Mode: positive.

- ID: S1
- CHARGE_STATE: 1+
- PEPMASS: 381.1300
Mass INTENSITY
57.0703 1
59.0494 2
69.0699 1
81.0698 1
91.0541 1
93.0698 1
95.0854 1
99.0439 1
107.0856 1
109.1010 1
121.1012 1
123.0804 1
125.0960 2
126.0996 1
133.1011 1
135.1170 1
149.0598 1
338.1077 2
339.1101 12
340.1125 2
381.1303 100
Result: The ion is C20H22NaO6+. Another ion of the same compound would help confirm this. RT 361 s.

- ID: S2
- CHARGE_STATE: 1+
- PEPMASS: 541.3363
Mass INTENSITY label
55.0545 17 C4H7+
59.0494 38 C3H7O+
67.0543 55 C5H7+
81.0698 21 C6H9+
83.0854 22 C6H11+
93.0698 13 C7H9+
95.0854 15 C7H11+
97.1011 58 C7H13+
107.0854 23 C8H11+
109.1011 76 C8H13+
117.0910 12 C6H13O2+
125.0960 100 C8H13O+
143.1066 21 C8H15O2+
153.0908 21 C9H13O2+
155.1064 12 C9H15O2+
173.1173 21 C9H17O3+
189.1120 95 C9H17O4+
227.1275 43 C12H19O4+
353.2318 15 C20H33O5+
369.2266 52 C20H33O6+
399.2372 30 C21H35O7+
541.3373 61 C29H49O9+ precursor
Result: Tentative composition C29H49O9+. A better scan would help confirm this. (p = 0.73). RT 361 s.

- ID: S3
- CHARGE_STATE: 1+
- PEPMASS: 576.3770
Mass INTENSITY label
55.0545 17 C4H7+
59.0494 18 C3H7O+
67.0543 34 C5H7+
81.0698 17 C6H9+
83.0855 22 C6H11+
89.0596 22 C4H9O2+
97.1011 58 C7H13+
107.0854 25 C8H11+
109.1011 64 C8H13+
124.9998 22
125.0960 100 C8H13O+
143.1067 17 C8H15O2+
173.1173 29 C9H17O3+
189.1120 93 C9H17O4+
227.1276 90 C12H19O4+
229.1432 23 C12H21O4+
245.1373 24 C12H21O5+
369.2268 67
371.2427 31
387.2374 33
399.2372 73
541.3370 70
Result: Tentative composition C26H58NO10S+. The call may need more than this one scan. (p = 0.53). RT 362 s.
Candidates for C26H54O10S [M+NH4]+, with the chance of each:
- CCCCCCCCCCCCCCOCCOCCOCCOCCOCCOCCOS(=O)(=O)O, p=0.26
- none of these, p=0.74

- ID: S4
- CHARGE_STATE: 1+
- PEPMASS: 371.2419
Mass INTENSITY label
55.0545 16 C4H7+
57.0701 58 C4H9+
67.0543 19 C5H7+
79.0542 6 C6H7+
81.0698 12 C6H9+
83.0854 20 C6H11+
91.0542 6 C7H7+
93.0698 29 C7H9+
95.0855 9 C7H11+
97.1011 46 C7H13+
107.0854 16 C8H11+
109.1011 30 C8H13+
111.0803 10 C7H11O+
125.0960 57 C8H13O+
127.1116 35 C8H15O+
143.1065 6 C8H15O2+
173.1172 7 C9H17O3+
189.1120 41 C9H17O4+
227.1270 15 C12H19O4+
229.1422 5
268.2633 27
371.2415 100 C20H35O6+ precursor
Result: Tentative composition C20H35O6+. (p = 0.88). RT 362 s.

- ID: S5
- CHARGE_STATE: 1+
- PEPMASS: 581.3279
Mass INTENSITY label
55.0546 3 C4H7+
59.0494 4 C3H7O+
67.0543 4 C5H7+
81.0698 3 C6H9+
83.0855 3 C6H11+
93.0698 2 C7H9+
95.0854 3 C7H11+
97.1011 6 C7H13+
107.0854 4 C8H11+
109.1011 6 C8H13+
123.0416 2 C5H8NaO2+
125.0960 8 C8H13O+
153.0909 2 C9H13O2+
183.0996 3 C8H16NaO3+
189.1119 4 C9H17O4+
195.0993 5 C9H16NaO3+
211.0940 3 C9H16NaO4+
227.1274 6 C12H19O4+
393.2245 14 C20H34NaO6+
409.2189 9 C20H34NaO7+
421.2186 8 C21H34NaO7+
581.3286 100 C29H50NaO10+ precursor
Result: C29H50NaO10+; most likely C29H50O10 as [M+Na]+. No structure assigned. Another ion of the same compound would help confirm this. (p = 0.75). RT 363 s.

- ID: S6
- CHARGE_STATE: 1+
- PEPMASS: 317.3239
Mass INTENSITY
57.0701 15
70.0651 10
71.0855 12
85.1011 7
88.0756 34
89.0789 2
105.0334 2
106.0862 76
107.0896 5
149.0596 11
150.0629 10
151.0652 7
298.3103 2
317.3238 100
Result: The ion is C19H42NO2+. What was isolated is the M+1 isotope of that ion. (p = 0.92). RT 365 s.

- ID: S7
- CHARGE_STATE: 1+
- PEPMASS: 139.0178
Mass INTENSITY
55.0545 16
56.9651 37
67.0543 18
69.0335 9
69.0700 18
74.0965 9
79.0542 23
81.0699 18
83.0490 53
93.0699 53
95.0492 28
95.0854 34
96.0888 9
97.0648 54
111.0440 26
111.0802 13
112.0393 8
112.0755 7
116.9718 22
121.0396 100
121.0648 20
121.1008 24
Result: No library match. No confident formula. By mass alone: 55.0545 C4H7+. RT 365 s.

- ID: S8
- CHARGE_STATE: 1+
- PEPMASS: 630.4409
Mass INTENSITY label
57.0337 12 C3H5O+
59.0494 100 C3H7O+
73.0648 3
81.0699 2
87.0440 3
89.0596 6 C4H9O2+
97.1011 4
99.0804 4 C6H11O+
101.0961 3
107.0855 3
109.1011 3
115.0753 15 C6H11O2+
117.0909 47 C6H13O2+
125.0960 7 C8H13O+
133.0858 3
133.1010 3
175.1327 22 C9H19O3+
189.1121 5 C9H17O4+
227.1275 13 C12H19O4+
233.1745 9 C12H25O4+
253.1426 3
369.2271 3
Result: C30H64NO12+; most likely C30H60O12 as [M+NH4]+. No structure assigned. (p = 0.78). RT 366 s.

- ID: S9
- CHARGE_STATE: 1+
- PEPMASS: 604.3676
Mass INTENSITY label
55.0545 7 C4H7+
67.0543 15 C5H7+
71.0855 8 C5H11+
83.0854 11 C6H11+
89.0596 18 C4H9O2+
97.1011 30 C7H13+
107.0854 10 C8H11+
109.1011 23 C8H13+
125.0960 51 C8H13O+
133.0858 9 C6H13O3+
153.0908 8 C9H13O2+
171.1015 9 C9H15O3+
173.1171 9 C9H17O3+
189.1120 61 C9H17O4+
227.1275 100 C12H19O4+
245.1382 8 C12H21O5+
381.2267 11 C21H33O6+
397.2206 27 C21H33O7+
399.2372 54 C21H35O7+
415.2302 23
551.3203 11 C30H47O9+ (loss of 2 H2O + NH3)
569.3312 28 C30H49O10+ (loss of H2O + NH3)
Result: Tentative composition C30H54NO11+. RT 366 s.

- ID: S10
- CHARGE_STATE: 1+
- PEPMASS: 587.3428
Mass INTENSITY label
55.0545 10 C4H7+
59.0494 16 C3H7O+
67.0543 21 C5H7+
81.0699 8 C6H9+
83.0854 15 C6H11+
87.0440 10 C4H7O2+
89.0596 16 C4H9O2+
97.1011 42 C7H13+
107.0854 15 C8H11+
109.1011 36 C8H13+
125.0959 72 C8H13O+
153.0907 11 C9H13O2+
171.1015 13 C9H15O3+
173.1171 12 C9H17O3+
189.1120 79 C9H17O4+
227.1275 100 C12H19O4+
381.2263 15 C21H33O6+
397.2213 30 C21H33O7+
399.2374 55 C21H35O7+
415.2321 23 C21H35O8+
551.3200 11 C30H47O9+ (loss of 2 H2O)
569.3297 26 C30H49O10+ (loss of H2O)
Result: Tentative composition C30H51O11+. RT 367 s.

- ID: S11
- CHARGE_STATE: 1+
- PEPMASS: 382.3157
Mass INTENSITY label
57.0701 18 C4H9+
67.0543 7 C5H7+
69.0699 5 C5H9+
71.0855 36 C5H11+
73.0648 4 C4H9O+
81.0698 4 C6H9+
83.0855 4 C6H11+
85.1011 20 C6H13+
89.0596 100 C4H9O2+
95.0855 5 C7H11+
109.1012 9 C8H13+
121.1012 3
125.0962 4
130.0862 5
133.0858 50 C6H13O3+
151.0965 4
177.1121 11 C8H17O4+
215.2001 9
239.1488 21 C10H23O6+
259.2263 4
365.2893 43 C19H41O6+ (loss of NH3)
366.2928 6
Result: Tentatively 3,6,9,12,15-Pentaoxatetracosan-1-ol, CCCCCCCCCOCCOCCOCCOCCOCCO or a related isomer (C19H40O6, [M+NH4]+). Class: Organooxygen compounds. (p = 0.51). RT 367 s.
Candidates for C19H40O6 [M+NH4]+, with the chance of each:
- 3,6,9,12,15-Pentaoxatetracosan-1-ol, CCCCCCCCCOCCOCCOCCOCCOCCO, p=0.31
- CC(C)CCCCCCOCCOCCOCCOCCOCCO, p=0.06
- CCC(C)CCCCCOCCOCCOCCOCCOCCO, p=0.05
- none of these, p=0.58

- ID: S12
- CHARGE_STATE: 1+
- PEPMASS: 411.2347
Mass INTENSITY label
57.0701 5 C4H9+
59.0493 2 C3H7O+
67.0543 2 C5H7+
69.0699 2 C5H9+
71.0855 9 C5H11+
81.0698 2 C6H9+
83.0853 2 C6H11+
85.1011 4 C6H13+
89.0596 20 C4H9O2+
90.0629 3
93.0698 3 C7H9+
95.0854 3 C7H11+
97.1011 2 C7H13+
99.0443 2 C5H7O2+
107.0853 2 C8H11+
109.1012 2 C8H13+
121.1012 2 C9H13+
125.0960 3 C8H13O+
133.0858 9 C6H13O3+
134.0892 2
177.1119 3 C8H17O4+
411.2346 100 C20H36NaO7+ precursor
Result: C20H36NaO7+; most likely C20H36O7 as [M+Na]+. No structure assigned. A better scan would help confirm this. (p = 0.72). RT 367 s.

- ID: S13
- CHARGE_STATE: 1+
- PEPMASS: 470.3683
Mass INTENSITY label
57.0701 15 C4H9+
69.0699 4
71.0855 35 C5H11+
73.0647 6 C4H9O+
85.1011 21 C6H13+
87.0440 4 C4H7O2+
89.0596 100 C4H9O2+
90.0630 2
117.0908 5 C6H13O2+
127.1479 4
130.0861 4
133.0858 52 C6H13O3+
171.1740 4
177.1119 18 C8H17O4+
215.2001 9 C13H27O2+
221.1376 3
259.2266 7
283.1748 3
327.2007 10 C14H31O8+
453.3409 24 C23H49O8+ (loss of NH3)
454.3443 4
470.3679 2 C23H52NO8+ precursor
Result: Tentatively CCCCCCCCCOCCOCCOCCOCCOCCOCCOCCO or a related isomer (C23H48O8, [M+NH4]+). Class: Organooxygen compounds. (p = 0.52). RT 368 s.
Candidates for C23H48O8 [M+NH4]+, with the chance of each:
- CCCCCCCCCOCCOCCOCCOCCOCCOCCOCCO, p=0.39
- none of these, p=0.61

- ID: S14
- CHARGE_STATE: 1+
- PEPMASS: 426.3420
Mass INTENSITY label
57.0701 15 C4H9+
59.0494 13 C3H7O+
69.0699 5 C5H9+
71.0855 35 C5H11+
73.0648 6 C4H9O+
85.1011 21 C6H13+
87.0440 3
89.0596 100 C4H9O2+
95.0854 3
107.0702 3
109.1011 3
117.0908 6 C6H13O2+
127.1480 4 C9H19+
130.0862 5
133.0858 49 C6H13O3+
171.1742 3
177.1120 16 C8H17O4+
215.2003 10 C13H27O2+
259.2270 4
283.1750 14 C12H27O7+
409.3153 29 C21H45O7+ (loss of NH3)
410.3188 5
Result: Tentatively CCCCCCCCCOCCOCCOCCOCCOCCOCCO or a related isomer (C21H44O7, [M+NH4]+). Class: Organooxygen compounds. (p = 0.51). RT 368 s.
Candidates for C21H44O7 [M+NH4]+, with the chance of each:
- CCCCCCCCCOCCOCCOCCOCCOCCOCCO, p=0.37
- CC(C)CCCCCCOCCOCCOCCOCCOCCOCCO (in silico), p=0.04
- none of these, p=0.59

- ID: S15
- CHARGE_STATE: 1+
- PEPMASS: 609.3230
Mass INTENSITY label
55.0539 1 C4H7+
67.0536 3 C5H7+
81.0690 1 C6H9+
83.0854 2 C6H11+
89.0597 2 C4H9O2+
93.0698 1 C7H9+
95.0854 1 C7H11+
97.1011 5 C7H13+
107.0854 2 C8H11+
109.1012 4 C8H13+
125.0960 8 C8H13O+
173.1177 1 C9H17O3+
189.1120 6 C9H17O4+
195.0991 10 C9H16NaO3+
211.0939 13 C9H16NaO4+
227.1275 9 C12H19O4+
249.1093 1 C12H18NaO4+
399.2368 2 C21H35O7+
421.2188 21 C21H34NaO7+
422.2220 3
437.2139 10 C21H34NaO8+
609.3228 100 C30H50NaO11+ precursor
Result: Tentative composition C30H50NaO11+. RT 368 s.

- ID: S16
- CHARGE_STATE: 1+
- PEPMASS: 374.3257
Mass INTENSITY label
255.2316 100 C16H31O2+
256.2349 11
374.3258 34 C21H44NO4+ precursor
Result: Tentatively bis(2-hydroxyethyl)-methyl-(2-tetradecanoyloxyethyl)azanium, CCCCCCCCCCCCCC(=O)OCC[N+](C)(CCO)CCO or a related isomer (C21H44NO4, [M]+). (p = 0.60). RT 369 s.
Candidates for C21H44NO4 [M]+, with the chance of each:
- bis(2-hydroxyethyl)-methyl-(2-tetradecanoyloxyethyl)azanium, CCCCCCCCCCCCCC(=O)OCC[N+](C)(CCO)CCO, p=0.60
- none of these, p=0.40

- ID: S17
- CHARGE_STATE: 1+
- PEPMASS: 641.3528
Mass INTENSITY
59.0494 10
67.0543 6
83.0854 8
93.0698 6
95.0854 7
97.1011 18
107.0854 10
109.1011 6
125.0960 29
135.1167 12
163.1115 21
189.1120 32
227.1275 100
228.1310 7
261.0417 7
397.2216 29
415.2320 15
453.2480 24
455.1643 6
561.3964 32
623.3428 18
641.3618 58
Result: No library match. No confident formula. Losses from the precursor: H2O to 623.3428, SO3 to 561.3964. By mass alone: 163.1115 C11H15O+, 135.1167 C10H15+, 125.0960 C8H13O+, 109.1011 C8H13+, 107.0854 C8H11+, 97.1011 C7H13+, 95.0854 C7H11+, 93.0698 C7H9+, 83.0854 C6H11+, 67.0543 C5H7+, 59.0494 C3H7O+. RT 369 s.

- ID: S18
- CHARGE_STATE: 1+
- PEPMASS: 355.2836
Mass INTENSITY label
57.0701 24 C4H9+
67.0543 49 C5H7+
69.0699 35 C5H9+
81.0699 91 C6H9+
83.0855 63 C6H11+
93.0698 27 C7H9+
95.0854 94 C7H11+
97.1011 33 C7H13+
107.0855 26 C8H11+
109.1012 70 C8H13+
111.0804 28 C7H11O+
121.1010 46 C9H13+
123.1167 41 C9H15+
133.1011 26 C10H13+
135.1168 30 C10H15+
149.1324 30 C11H17+
161.1325 28 C12H17+
163.1480 30 C12H19+
175.0965 33 C8H15O4+
245.2261 80 C18H29+
263.2368 100 C18H31O+ (loss of C3H8O3)
337.2734 49 C21H37O3+ (loss of H2O)
Result: C21H39O4+; most likely C21H38O4 as [M+H]+. No structure assigned. (p = 0.97). RT 370 s.

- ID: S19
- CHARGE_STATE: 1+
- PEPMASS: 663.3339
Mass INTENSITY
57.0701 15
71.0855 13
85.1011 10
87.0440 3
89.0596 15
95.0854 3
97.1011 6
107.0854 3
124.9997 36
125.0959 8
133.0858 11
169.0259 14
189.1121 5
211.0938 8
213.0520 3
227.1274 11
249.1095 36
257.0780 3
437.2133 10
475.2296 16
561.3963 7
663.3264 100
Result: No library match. Candidate ion formulas, none certain: C33H52NaO12+ 0.26. By mass alone: 133.0858 C6H13O3+, 125.0959 C8H13O+, 107.0854 C8H11+, 97.1011 C7H13+, 95.0854 C7H11+, 89.0596 C4H9O2+, 87.0440 C4H7O2+, 85.1011 C6H13+, 71.0855 C5H11+, 57.0701 C4H9+. Commonly read as 133.0858 (polyethylene glycol unit), 89.0596 (polyethylene glycol unit), though other structures fit. RT 370 s.

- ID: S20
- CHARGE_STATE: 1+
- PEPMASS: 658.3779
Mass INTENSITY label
59.0494 43 C3H7O+
81.0698 6 C6H9+
83.0854 7 C6H11+
87.0440 17 C4H7O2+
89.0596 7 C4H9O2+
93.0698 6 C7H9+
95.0854 7 C7H11+
97.1011 15 C7H13+
107.0854 9 C8H11+
117.0909 15 C6H13O2+
125.0960 25 C8H13O+
131.0701 6 C6H11O3+
135.1167 10 C10H15+
163.1115 19 C11H15O+
181.1223 5 C11H17O2+
189.1119 28 C9H17O4+
227.1274 100 C12H19O4+
228.1308 7
397.2215 30 C21H33O7+
415.2320 18 C21H35O8+
453.2477 28 C24H37O8+
623.3406 21 C33H51O11+ (loss of H2O + NH3)
Result: Tentative composition C33H56NO12+. Another ion of the same compound would help confirm this. (p = 0.62). RT 370 s.

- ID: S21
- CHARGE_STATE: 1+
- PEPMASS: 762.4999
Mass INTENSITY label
59.0494 72 C3H7O+
67.0543 11 C5H7+
81.0698 10 C6H9+
83.0854 11 C6H11+
89.0596 13 C4H9O2+
97.1011 28 C7H13+
107.0854 13 C8H11+
109.1012 12 C8H13+
115.0752 10 C6H11O2+
117.0909 28 C6H13O2+
125.0960 49 C8H13O+
175.1330 13 C9H19O3+
189.1121 56 C9H17O4+
227.1276 100 C12H19O4+
245.1381 11 C12H21O5+
277.2160 13 C18H29O2+
397.2217 28 C21H33O7+
399.2375 20 C21H35O7+
415.2323 34 C21H35O8+
439.2687 22 C24H39O7+
521.3483 11
569.3317 15
Result: C39H72NO13+; most likely C39H68O13 as [M+NH4]+. No structure assigned. (p = 0.72). RT 371 s.

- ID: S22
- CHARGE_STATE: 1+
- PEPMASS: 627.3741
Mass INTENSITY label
57.0337 9 C3H5O+
59.0494 69 C3H7O+
67.0543 7 C5H7+
81.0698 9 C6H9+
83.0855 9 C6H11+
87.0440 100 C4H7O2+
89.0596 9 C4H9O2+
93.0698 7 C7H9+
97.1011 17 C7H13+
107.0854 10 C8H11+
115.0752 6 C6H11O2+
117.0909 22 C6H13O2+
125.0960 27 C8H13O+
175.1328 6 C9H19O3+
189.1120 25 C9H17O4+
227.1274 43 C12H19O4+
397.2218 9 C21H33O7+
415.2322 9 C21H35O8+
439.2696 17 C24H39O7+
591.3497 8
609.3240 9
627.3808 6
Result: Tentative composition C33H55O11+. Another ion of the same compound would help confirm this. (p = 0.64). RT 372 s.

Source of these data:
Source given for the study: built environment
MS platform: Q Exactive
Sample: method: C18 positive ESI Q Exactive Plus; extract: 50% ethanol; surface location: floor_addIfOfficeOrLab; setting: office building; material: linoleum surface swab
Study: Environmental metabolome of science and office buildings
Keywords: built environment
